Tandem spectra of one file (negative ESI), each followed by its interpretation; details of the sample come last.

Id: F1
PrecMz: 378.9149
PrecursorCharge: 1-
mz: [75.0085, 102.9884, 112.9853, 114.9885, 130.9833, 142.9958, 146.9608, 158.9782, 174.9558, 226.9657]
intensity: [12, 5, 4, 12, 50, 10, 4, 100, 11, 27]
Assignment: Likely inorganic or metal-containing ion. Elutes at 0.6 min. Energy setting: 35.

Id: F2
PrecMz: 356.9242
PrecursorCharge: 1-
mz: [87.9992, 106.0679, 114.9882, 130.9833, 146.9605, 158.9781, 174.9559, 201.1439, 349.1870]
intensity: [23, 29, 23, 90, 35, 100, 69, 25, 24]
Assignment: Likely inorganic or metal-containing ion. Elutes at 0.6 min. Energy setting: 35.

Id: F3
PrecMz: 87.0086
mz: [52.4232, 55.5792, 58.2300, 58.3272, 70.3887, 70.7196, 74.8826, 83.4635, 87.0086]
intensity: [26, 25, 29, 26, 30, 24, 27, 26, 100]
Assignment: Ion formula probably C3H3O3-. Another ion of the same compound would help confirm this. Much of the strong signal is not assigned to this ion. Elutes at 0.6 min. Energy setting: 35.

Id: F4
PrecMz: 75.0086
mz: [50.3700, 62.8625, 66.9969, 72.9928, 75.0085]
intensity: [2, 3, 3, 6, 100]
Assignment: Composition C2H3O3-; not identified further. This scan alone may not settle the call. Elutes at 0.6 min. Energy setting: 35.

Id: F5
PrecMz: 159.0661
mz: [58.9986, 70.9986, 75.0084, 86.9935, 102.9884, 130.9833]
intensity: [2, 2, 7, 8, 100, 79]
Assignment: Ion formula probably C7H11O4-. This scan alone may not settle the call. Much of the strong signal is not assigned to this ion. The spectrum may be mixed. Elutes at 0.5 min. Energy setting: 35.

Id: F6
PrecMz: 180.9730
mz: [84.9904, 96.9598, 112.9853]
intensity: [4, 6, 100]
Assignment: [M-H+HCOONa]- of C2HF3O2; best candidate, uncertain: Trifluoroacetic acid, O=C(O)C(F)(F)F. Another ion of the same compound would help confirm this. Elutes at 0.6 min. Energy setting: 35.
Annotated peaks: 112.9853 = C2F3O2- (loss of CHNaO2); 84.9904 = CF3O- (loss of C2HNaO3)

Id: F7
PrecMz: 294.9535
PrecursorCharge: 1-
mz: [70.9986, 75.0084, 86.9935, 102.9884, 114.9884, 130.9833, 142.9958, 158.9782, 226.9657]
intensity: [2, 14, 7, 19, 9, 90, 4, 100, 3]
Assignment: Likely inorganic or metal-containing ion. Elutes at 0.6 min. Energy setting: 35.

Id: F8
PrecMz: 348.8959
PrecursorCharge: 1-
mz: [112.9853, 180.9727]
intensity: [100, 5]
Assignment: Probably not a sample metabolite as such: salt cluster ion, C5H3O8F3NaK2-. Elutes at 0.6 min. Energy setting: 35.

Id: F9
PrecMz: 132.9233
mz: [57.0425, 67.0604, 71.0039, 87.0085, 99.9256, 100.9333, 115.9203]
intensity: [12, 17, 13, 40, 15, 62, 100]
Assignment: Likely inorganic or metal-containing ion. The spectrum may be mixed. Elutes at 0.6 min. Energy setting: 35.

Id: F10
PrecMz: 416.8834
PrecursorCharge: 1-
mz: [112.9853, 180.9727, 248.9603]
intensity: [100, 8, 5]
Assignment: Probably not a sample metabolite as such: salt cluster ion, C6H6O12Na3K2-. Elutes at 0.6 min. Energy setting: 35.

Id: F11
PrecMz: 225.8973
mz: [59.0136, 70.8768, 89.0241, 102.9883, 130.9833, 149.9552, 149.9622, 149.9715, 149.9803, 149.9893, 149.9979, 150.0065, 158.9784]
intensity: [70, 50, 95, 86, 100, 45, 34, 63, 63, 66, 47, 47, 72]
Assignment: Likely inorganic or metal-containing ion. This scan alone may not settle the call. Elutes at 0.6 min. Energy setting: 35.

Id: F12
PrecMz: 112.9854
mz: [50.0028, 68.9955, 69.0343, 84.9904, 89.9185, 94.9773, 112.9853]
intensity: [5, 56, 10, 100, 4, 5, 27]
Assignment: Likely Trifluoroacetic acid, O=C(O)C(F)(F)F (C2HF3O2, [M-H]-). Elutes at 0.6 min. Energy setting: 35.
Annotated peaks: 112.9853 = precursor; 84.9904 = CF3O- (loss of CO); 68.9955 = CF3- (loss of CO2)
Candidates for C2HF3O2 [M-H]-, with the chance of each: 75% Trifluoroacetic acid, O=C(O)C(F)(F)F; 25% not listed

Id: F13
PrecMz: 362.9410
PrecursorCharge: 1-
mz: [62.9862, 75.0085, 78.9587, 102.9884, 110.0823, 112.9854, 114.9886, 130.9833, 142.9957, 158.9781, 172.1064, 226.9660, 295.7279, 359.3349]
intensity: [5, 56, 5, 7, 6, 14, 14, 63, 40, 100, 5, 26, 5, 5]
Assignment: Likely inorganic or metal-containing ion. Elutes at 0.6 min. Energy setting: 35.

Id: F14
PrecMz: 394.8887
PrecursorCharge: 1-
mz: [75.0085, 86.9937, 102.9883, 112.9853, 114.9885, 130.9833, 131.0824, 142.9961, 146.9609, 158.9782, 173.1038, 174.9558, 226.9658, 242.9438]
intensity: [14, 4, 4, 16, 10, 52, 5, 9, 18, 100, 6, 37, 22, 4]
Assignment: Likely inorganic or metal-containing ion. Elutes at 0.6 min. Energy setting: 35.

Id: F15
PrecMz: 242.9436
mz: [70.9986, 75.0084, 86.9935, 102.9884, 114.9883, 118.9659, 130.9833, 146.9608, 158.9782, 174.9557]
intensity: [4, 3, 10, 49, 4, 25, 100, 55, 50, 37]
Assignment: Likely inorganic or metal-containing ion. Elutes at 0.5 min. Energy setting: 35.

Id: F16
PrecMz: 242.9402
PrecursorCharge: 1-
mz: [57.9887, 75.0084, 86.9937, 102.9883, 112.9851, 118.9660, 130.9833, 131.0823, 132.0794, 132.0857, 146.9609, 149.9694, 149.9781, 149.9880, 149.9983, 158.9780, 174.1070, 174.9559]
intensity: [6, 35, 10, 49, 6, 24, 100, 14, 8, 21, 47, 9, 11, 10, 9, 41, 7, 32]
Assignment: Likely inorganic or metal-containing ion. Elutes at 0.6 min. Energy setting: 35.

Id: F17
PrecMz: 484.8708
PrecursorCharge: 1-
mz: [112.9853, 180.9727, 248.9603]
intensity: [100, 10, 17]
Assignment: Probably not a sample metabolite as such: salt cluster ion, C7H7O14Na4K2-. Elutes at 0.6 min. Energy setting: 35.

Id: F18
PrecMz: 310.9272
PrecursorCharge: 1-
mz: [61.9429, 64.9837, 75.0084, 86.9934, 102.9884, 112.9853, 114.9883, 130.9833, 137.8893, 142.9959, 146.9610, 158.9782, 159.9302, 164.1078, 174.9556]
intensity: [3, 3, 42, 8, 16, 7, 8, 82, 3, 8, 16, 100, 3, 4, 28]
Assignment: Likely inorganic or metal-containing ion. Elutes at 0.6 min. Energy setting: 35.

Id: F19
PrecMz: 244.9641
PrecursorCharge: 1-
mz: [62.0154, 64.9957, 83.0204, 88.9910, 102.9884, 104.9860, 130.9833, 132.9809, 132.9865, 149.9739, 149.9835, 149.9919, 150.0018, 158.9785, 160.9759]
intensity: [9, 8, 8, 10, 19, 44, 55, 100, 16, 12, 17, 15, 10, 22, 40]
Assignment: Likely inorganic or metal-containing ion. The spectrum may be mixed. Elutes at 0.6 min. Energy setting: 35.

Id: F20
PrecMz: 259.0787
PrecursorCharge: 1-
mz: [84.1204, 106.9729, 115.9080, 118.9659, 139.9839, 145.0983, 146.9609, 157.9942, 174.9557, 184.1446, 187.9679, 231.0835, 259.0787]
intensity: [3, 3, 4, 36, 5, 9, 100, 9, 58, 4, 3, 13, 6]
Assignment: Unassigned. The spectrum may be mixed. Elutes at 0.6 min. Energy setting: 35.

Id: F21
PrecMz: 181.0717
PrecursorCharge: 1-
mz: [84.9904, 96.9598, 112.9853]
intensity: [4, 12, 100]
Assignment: Ion formula probably C6H13O6-. This scan alone may not settle the call. Much of the strong signal is not assigned to this ion. The spectrum may be mixed. Elutes at 0.5 min. Energy setting: 35.

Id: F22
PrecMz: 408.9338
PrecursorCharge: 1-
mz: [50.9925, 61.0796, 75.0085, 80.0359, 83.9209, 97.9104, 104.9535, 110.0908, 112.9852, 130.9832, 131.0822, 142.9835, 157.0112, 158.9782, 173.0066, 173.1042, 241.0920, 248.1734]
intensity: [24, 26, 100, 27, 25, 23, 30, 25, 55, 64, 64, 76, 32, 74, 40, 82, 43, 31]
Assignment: Not annotated. Elutes at 0.6 min. Energy setting: 35.

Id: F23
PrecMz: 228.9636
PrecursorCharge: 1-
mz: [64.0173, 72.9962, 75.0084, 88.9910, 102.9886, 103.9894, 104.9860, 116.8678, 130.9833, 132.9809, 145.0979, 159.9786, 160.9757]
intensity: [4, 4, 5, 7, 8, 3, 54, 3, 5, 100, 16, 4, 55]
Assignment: Likely inorganic or metal-containing ion. Elutes at 0.6 min. Energy setting: 35.

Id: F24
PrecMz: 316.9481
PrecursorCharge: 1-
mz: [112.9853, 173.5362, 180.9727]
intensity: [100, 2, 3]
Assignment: Probably not a sample metabolite as such: salt cluster ion, C5HO6F6Na2-. Elutes at 0.6 min. Energy setting: 35.

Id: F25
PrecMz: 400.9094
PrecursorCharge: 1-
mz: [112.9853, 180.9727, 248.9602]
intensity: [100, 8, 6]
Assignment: Probably not a sample metabolite as such: salt cluster ion, C6O6F9NaK-. Elutes at 0.6 min. Energy setting: 35.

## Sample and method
Source: Homo sapiens
Acquired on: Thermo Fusion Tribrid Orbitrap
Preparation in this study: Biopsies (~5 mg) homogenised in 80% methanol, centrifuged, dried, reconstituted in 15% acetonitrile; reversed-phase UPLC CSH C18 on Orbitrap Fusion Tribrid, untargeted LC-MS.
Treatment: before FMT-AID
Material: colon biopsy
Clinical group: ulcerative colitis
Sample metadata: chromatography: Reversed phase; ACQUITY UPLC CSH C18 (100 x 1 mm, 1.7 um); factor: Pre-FMT
Title: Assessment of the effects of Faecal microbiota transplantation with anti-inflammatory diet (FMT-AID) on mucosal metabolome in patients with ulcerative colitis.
